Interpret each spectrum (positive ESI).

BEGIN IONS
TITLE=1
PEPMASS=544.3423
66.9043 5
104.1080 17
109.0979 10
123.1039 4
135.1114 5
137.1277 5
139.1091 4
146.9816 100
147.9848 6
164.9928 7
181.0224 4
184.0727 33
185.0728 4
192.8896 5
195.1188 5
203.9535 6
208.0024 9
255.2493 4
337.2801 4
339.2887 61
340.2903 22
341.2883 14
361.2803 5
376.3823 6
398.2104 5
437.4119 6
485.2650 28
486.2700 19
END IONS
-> Tentative composition C28H51NO7P+. Likely class: Glycerophospholipids. Estimated probability 0.71. RT = 32.4 min.
Fragment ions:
- 104.1080 = C5H14NO+
- 164.9928 = C4H6O5P+
- 184.0727 = C5H15NO4P+
- 339.2887 = C21H39O3+
- 398.2104 = C20H33NO5P+
- 485.2650 = C25H42O7P+

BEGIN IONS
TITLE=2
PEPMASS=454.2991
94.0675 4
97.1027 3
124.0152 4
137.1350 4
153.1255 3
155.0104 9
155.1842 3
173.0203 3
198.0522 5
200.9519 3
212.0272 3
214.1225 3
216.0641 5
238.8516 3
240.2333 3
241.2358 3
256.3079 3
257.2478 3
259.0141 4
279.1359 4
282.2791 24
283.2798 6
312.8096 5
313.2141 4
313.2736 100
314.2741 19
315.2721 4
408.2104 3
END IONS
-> Likely the lipid LPE 16:0 (C21H44NO7P, [M+H]+). Estimated probability 0.80. RT = 32.4 min.
Fragment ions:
- 282.2791 = C18H36NO+
- 313.2736 = C19H37O3+

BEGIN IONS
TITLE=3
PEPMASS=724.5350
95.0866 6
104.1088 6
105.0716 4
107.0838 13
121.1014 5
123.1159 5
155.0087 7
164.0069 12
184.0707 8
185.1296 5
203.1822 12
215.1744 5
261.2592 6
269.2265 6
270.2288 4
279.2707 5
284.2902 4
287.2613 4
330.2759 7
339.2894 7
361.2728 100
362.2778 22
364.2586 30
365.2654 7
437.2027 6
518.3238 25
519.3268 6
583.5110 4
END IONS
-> Tentative composition C41H75NO7P+. A better scan would help confirm this. Estimated probability 0.73. RT = 32.4 min.
Fragment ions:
- 95.0866 = C7H11+
- 107.0838 = C8H11+
- 121.1014 = C9H13+
- 123.1159 = C9H15+
- 155.0087 = C3H8O5P+
- 184.0707 = C5H15NO4P+
- 185.1296 = C14H17+
- 261.2592 = C19H33+
- 269.2265 = C20H29+
- 330.2759 = C22H36NO+
- 339.2894 = C21H39O3+
- 361.2728 = C23H37O3+
- 365.2654 = C22H37O4+
- 518.3238 = C26H49NO7P+
- 583.5110 = C39H67O3+

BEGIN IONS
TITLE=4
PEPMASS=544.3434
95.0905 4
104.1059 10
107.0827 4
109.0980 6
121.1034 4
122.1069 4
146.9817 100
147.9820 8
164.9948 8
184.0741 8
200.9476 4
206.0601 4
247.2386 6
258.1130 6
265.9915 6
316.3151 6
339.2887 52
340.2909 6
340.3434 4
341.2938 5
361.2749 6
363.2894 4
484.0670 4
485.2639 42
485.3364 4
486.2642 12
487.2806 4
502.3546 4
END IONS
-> Tentative composition C28H51NO7P+. Likely class: Glycerophospholipids. Estimated probability 0.71. RT = 32.4 min.
Fragment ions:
- 104.1059 = C5H14NO+
- 164.9948 = C4H6O5P+
- 247.2386 = C18H31+
- 258.1130 = C15H16NO3+
- 339.2887 = C21H39O3+
- 361.2749 = C23H37O3+
- 485.2639 = C25H42O7P+
- 486.2642 = C24H41NO7P+

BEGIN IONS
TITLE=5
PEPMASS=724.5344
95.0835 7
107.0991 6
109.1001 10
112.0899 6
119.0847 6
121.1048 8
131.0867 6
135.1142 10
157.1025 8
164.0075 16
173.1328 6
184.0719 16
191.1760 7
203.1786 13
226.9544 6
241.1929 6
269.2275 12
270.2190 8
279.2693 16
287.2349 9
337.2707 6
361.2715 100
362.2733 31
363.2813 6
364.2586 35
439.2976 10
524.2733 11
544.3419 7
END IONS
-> C41H75NO7P+; most likely C41H74NO7P as [M+H]+. No structure assigned. Likely class: Glycerophospholipids. Estimated probability 0.80. RT = 32.9 min.
Fragment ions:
- 95.0835 = C7H11+
- 109.1001 = C8H13+
- 119.0847 = C9H11+
- 131.0867 = C10H11+
- 157.1025 = C12H13+
- 173.1328 = C13H17+
- 184.0719 = C5H15NO4P+
- 203.1786 = C15H23+
- 241.1929 = C18H25+
- 269.2275 = C20H29+
- 270.2190 = C19H28N+
- 279.2693 = C19H35O+
- 287.2349 = C20H31O+
- 337.2707 = C21H37O3+
- 361.2715 = C23H37O3+
- 439.2976 = C25H44O4P+
- 544.3419 = C28H51NO7P+

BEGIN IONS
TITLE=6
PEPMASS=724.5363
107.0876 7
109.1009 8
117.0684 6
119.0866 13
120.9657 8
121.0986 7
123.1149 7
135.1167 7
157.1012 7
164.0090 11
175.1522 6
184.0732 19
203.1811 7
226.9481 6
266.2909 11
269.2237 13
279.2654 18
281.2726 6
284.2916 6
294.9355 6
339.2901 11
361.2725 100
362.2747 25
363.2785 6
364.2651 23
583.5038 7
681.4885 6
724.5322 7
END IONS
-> C41H75NO7P+; most likely C41H74NO7P as [M+H]+. No structure assigned. Likely class: Glycerophospholipids. Estimated probability 0.94. RT = 33.0 min.
Fragment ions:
- 109.1009 = C8H13+
- 117.0684 = C9H9+
- 119.0866 = C9H11+
- 123.1149 = C9H15+
- 135.1167 = C10H15+
- 157.1012 = C12H13+
- 164.0090 = C4H7NO4P+
- 203.1811 = C15H23+
- 269.2237 = C20H29+
- 279.2654 = C19H35O+
- 284.2916 = C18H38NO+
- 339.2901 = C21H39O3+
- 361.2725 = C23H37O3+
- 583.5038 = C39H67O3+
- 681.4885 = C39H70O7P+
- 724.5322 = precursor

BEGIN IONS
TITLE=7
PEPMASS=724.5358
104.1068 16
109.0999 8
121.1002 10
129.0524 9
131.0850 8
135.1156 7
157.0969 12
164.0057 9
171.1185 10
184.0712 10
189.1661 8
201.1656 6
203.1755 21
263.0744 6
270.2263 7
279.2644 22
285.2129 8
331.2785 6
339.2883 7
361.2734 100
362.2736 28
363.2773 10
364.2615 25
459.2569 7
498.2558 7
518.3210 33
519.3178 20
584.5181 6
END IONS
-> Tentative composition C41H75NO7P+. A better scan would help confirm this. Estimated probability 0.75. RT = 32.4 min.
Fragment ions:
- 104.1068 = C5H14NO+
- 109.0999 = C8H13+
- 121.1002 = C9H13+
- 129.0524 = C6H9O3+
- 131.0850 = C10H11+
- 135.1156 = C10H15+
- 184.0712 = C5H15NO4P+
- 279.2644 = C19H35O+
- 339.2883 = C21H39O3+
- 361.2734 = C23H37O3+
- 498.2558 = C25H41NO7P+
- 518.3210 = C26H49NO7P+

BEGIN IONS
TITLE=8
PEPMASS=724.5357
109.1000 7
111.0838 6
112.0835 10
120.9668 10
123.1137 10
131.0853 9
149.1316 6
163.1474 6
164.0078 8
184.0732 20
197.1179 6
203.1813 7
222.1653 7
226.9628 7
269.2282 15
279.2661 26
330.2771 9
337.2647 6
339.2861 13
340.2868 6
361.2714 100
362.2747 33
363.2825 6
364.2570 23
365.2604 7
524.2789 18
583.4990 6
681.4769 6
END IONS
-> C41H75NO7P+; most likely C41H74NO7P as [M+H]+. No structure assigned. Likely class: Glycerophospholipids. A better scan would help confirm this. Estimated probability 0.91. RT = 32.8 min.
Fragment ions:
- 109.1000 = C8H13+
- 120.9668 = C2H2O4P+
- 131.0853 = C10H11+
- 149.1316 = C11H17+
- 163.1474 = C12H19+
- 197.1179 = C11H17O3+
- 269.2282 = C20H29+
- 279.2661 = C19H35O+
- 330.2771 = C22H36NO+
- 339.2861 = C21H39O3+
- 361.2714 = C23H37O3+
- 364.2570 = C18H39NO4P+
- 681.4769 = C39H70O7P+

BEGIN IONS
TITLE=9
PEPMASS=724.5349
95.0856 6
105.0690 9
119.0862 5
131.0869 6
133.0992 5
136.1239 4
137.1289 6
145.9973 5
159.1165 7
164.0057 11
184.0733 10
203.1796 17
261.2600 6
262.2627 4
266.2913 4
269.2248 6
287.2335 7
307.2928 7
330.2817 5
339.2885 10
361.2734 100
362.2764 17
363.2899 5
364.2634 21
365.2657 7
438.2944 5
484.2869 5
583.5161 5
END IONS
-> C41H75NO7P+; most likely C41H74NO7P as [M+H]+. No structure assigned. Likely class: Glycerophospholipids. A better scan would help confirm this. Estimated probability 0.91. RT = 32.9 min.
Fragment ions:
- 95.0856 = C7H11+
- 105.0690 = C8H9+
- 119.0862 = C9H11+
- 131.0869 = C10H11+
- 133.0992 = C10H13+
- 159.1165 = C12H15+
- 203.1796 = C15H23+
- 269.2248 = C20H29+
- 287.2335 = C20H31O+
- 330.2817 = C22H36NO+
- 339.2885 = C21H39O3+
- 361.2734 = C23H37O3+
- 363.2899 = C23H39O3+
- 438.2944 = C21H45NO6P+
- 583.5161 = C36H72O3P+

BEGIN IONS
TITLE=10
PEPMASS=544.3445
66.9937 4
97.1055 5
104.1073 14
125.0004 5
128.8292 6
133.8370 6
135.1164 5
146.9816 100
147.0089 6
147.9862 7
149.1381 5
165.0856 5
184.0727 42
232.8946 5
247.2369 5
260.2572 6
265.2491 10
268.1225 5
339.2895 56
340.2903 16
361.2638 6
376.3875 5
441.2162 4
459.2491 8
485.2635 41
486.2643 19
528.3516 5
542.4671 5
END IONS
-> Tentative composition C28H51NO7P+. Likely class: Glycerophospholipids. Estimated probability 0.71. RT = 32.4 min.
Fragment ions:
- 104.1073 = C5H14NO+
- 125.0004 = C2H6O4P+
- 135.1164 = C10H15+
- 184.0727 = C5H15NO4P+
- 260.2572 = C15H34NO2+
- 265.2491 = C18H33O+
- 339.2895 = C21H39O3+
- 459.2491 = C23H40O7P+
- 485.2635 = C25H42O7P+

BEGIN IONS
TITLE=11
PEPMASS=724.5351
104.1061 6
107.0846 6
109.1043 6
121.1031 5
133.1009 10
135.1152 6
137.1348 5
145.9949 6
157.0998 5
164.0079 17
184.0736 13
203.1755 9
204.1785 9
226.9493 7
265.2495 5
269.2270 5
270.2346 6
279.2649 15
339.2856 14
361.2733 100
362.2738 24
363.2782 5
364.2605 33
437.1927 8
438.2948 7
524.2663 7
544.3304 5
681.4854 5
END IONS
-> C41H75NO7P+; most likely C41H74NO7P as [M+H]+. No structure assigned. Estimated probability 0.94. RT = 32.8 min.
Fragment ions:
- 104.1061 = C5H14NO+
- 107.0846 = C8H11+
- 133.1009 = C10H13+
- 135.1152 = C10H15+
- 157.0998 = C12H13+
- 265.2495 = C18H33O+
- 269.2270 = C20H29+
- 279.2649 = C19H35O+
- 339.2856 = C21H39O3+
- 361.2733 = C23H37O3+
- 438.2948 = C21H45NO6P+
- 681.4854 = C39H70O7P+

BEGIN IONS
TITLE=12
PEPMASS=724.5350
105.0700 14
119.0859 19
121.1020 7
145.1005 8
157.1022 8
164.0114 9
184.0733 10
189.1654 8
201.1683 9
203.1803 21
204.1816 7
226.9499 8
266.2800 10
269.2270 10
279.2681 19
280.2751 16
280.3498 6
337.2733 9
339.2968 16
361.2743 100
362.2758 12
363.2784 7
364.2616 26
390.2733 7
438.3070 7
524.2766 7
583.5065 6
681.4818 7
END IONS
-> C41H75NO7P+; most likely C41H74NO7P as [M+H]+. No structure assigned. Likely class: Glycerophospholipids. A better scan would help confirm this. Estimated probability 0.88. RT = 32.7 min.
Fragment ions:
- 105.0700 = C8H9+
- 119.0859 = C9H11+
- 121.1020 = C9H13+
- 145.1005 = C11H13+
- 157.1022 = C12H13+
- 203.1803 = C15H23+
- 269.2270 = C20H29+
- 279.2681 = C19H35O+
- 337.2733 = C21H37O3+
- 361.2743 = C23H37O3+
- 583.5065 = C39H67O3+
- 681.4818 = C39H70O7P+

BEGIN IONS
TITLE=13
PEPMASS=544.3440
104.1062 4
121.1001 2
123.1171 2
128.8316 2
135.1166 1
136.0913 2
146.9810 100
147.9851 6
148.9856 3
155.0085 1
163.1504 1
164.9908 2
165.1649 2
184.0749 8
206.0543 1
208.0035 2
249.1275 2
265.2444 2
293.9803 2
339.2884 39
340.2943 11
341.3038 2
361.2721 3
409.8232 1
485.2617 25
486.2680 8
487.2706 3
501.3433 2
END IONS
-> Tentative composition C28H51NO7P+. A better scan would help confirm this. RT = 32.6 min

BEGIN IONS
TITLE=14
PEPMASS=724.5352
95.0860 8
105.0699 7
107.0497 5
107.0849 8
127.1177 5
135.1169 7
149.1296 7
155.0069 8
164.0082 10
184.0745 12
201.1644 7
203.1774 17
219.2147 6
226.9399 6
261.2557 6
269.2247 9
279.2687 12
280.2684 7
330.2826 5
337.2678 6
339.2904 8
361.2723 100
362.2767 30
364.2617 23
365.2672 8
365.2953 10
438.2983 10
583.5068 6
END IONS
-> C41H75NO7P+; most likely C41H74NO7P as [M+H]+. No structure assigned. A better scan would help confirm this. Estimated probability 0.78. RT = 32.7 min.
Fragment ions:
- 95.0860 = C7H11+
- 105.0699 = C8H9+
- 107.0497 = C7H7O+
- 107.0849 = C8H11+
- 135.1169 = C10H15+
- 164.0082 = C4H7NO4P+
- 201.1644 = C15H21+
- 203.1774 = C15H23+
- 261.2557 = C19H33+
- 269.2247 = C20H29+
- 279.2687 = C19H35O+
- 339.2904 = C21H39O3+
- 361.2723 = C23H37O3+
- 438.2983 = C21H45NO6P+
- 583.5068 = C39H67O3+

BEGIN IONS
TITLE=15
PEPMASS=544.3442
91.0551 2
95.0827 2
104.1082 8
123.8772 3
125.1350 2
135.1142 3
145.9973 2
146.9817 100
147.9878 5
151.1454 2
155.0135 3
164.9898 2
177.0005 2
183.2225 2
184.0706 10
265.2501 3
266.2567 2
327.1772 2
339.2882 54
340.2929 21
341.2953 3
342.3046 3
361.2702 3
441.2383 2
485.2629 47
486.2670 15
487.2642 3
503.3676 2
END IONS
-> Tentative composition C28H51NO7P+. Likely class: Glycerophospholipids. A better scan would help confirm this. Estimated probability 0.63. RT = 32.6 min.
Fragment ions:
- 104.1082 = C5H14NO+
- 184.0706 = C5H15NO4P+
- 339.2882 = C21H39O3+
- 485.2629 = C25H42O7P+

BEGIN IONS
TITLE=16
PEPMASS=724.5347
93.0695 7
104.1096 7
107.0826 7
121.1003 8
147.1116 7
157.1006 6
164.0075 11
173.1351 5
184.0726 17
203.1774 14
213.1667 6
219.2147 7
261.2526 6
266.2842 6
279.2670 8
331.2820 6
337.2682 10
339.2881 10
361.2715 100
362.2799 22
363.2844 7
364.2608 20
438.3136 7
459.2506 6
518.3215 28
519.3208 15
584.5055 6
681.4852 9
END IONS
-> Tentative composition C41H75NO7P+. Likely class: Glycerophospholipids. Estimated probability 0.75. RT = 32.5 min.
Fragment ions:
- 93.0695 = C7H9+
- 121.1003 = C9H13+
- 157.1006 = C12H13+
- 184.0726 = C5H15NO4P+
- 203.1774 = C15H23+
- 266.2842 = C18H36N+
- 279.2670 = C19H35O+
- 331.2820 = C19H39O4+
- 339.2881 = C21H39O3+
- 361.2715 = C23H37O3+
- 438.3136 = C25H45NO3P+
- 459.2506 = C23H40O7P+
- 518.3215 = C26H49NO7P+
- 584.5055 = C38H66NO3+
- 681.4852 = C39H70O7P+

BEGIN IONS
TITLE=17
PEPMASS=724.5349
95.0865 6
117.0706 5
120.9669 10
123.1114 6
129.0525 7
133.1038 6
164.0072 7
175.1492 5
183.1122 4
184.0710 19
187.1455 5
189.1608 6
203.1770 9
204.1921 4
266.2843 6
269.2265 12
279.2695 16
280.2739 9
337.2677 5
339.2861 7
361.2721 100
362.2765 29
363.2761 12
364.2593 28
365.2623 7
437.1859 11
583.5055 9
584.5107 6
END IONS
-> C41H75NO7P+; most likely C41H74NO7P as [M+H]+. No structure assigned. Likely class: Glycerophospholipids. Estimated probability 0.94. RT = 32.9 min.
Fragment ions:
- 95.0865 = C7H11+
- 117.0706 = C9H9+
- 120.9669 = C2H2O4P+
- 129.0525 = C6H9O3+
- 175.1492 = C13H19+
- 183.1122 = C7H20O3P+
- 184.0710 = C5H15NO4P+
- 187.1455 = C14H19+
- 203.1770 = C15H23+
- 266.2843 = C18H36N+
- 269.2265 = C20H29+
- 279.2695 = C19H35O+
- 339.2861 = C21H39O3+
- 361.2721 = C23H37O3+
- 583.5055 = C39H67O3+
- 584.5107 = C35H71NO3P+

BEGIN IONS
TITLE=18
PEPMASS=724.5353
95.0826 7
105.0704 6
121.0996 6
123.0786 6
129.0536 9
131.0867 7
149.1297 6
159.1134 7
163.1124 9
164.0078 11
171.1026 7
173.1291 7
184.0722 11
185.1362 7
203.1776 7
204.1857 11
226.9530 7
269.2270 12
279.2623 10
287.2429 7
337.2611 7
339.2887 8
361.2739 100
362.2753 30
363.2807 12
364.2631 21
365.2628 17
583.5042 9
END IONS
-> C41H75NO7P+; most likely C41H74NO7P as [M+H]+. No structure assigned. A better scan would help confirm this. Estimated probability 0.92. RT = 32.8 min.
Fragment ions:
- 105.0704 = C8H9+
- 121.0996 = C9H13+
- 123.0786 = C8H11O+
- 129.0536 = C6H9O3+
- 131.0867 = C10H11+
- 163.1124 = C11H15O+
- 171.1026 = C9H15O3+
- 184.0722 = C5H15NO4P+
- 203.1776 = C15H23+
- 269.2270 = C20H29+
- 339.2887 = C21H39O3+
- 361.2739 = C23H37O3+
- 583.5042 = C39H67O3+

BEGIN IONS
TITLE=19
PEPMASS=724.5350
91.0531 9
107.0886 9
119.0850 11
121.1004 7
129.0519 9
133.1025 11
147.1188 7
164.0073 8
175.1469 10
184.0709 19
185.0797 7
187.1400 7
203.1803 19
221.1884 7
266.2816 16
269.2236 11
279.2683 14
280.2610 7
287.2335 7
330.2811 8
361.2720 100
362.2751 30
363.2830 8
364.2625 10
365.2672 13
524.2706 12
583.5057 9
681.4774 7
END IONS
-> C41H75NO7P+; most likely C41H74NO7P as [M+H]+. No structure assigned. Likely class: Glycerophospholipids. A better scan would help confirm this. Estimated probability 0.93. RT = 33.0 min.
Fragment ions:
- 91.0531 = C7H7+
- 119.0850 = C9H11+
- 121.1004 = C9H13+
- 133.1025 = C10H13+
- 175.1469 = C13H19+
- 184.0709 = C5H15NO4P+
- 185.0797 = C9H13O4+
- 203.1803 = C15H23+
- 221.1884 = C15H25O+
- 266.2816 = C18H36N+
- 269.2236 = C20H29+
- 279.2683 = C19H35O+
- 280.2610 = C18H34NO+
- 287.2335 = C20H31O+
- 330.2811 = C22H36NO+
- 361.2720 = C23H37O3+
- 365.2672 = C22H37O4+
- 583.5057 = C39H67O3+
- 681.4774 = C39H70O7P+

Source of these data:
Sample origin: Homo sapiens
Mass spectrometer: maXis
Run details: clinical group: cystic fibrosis; material: sputum; method: maXis instrument, HPLC
Project: CF sputum HPLC CF v non-CF maxis
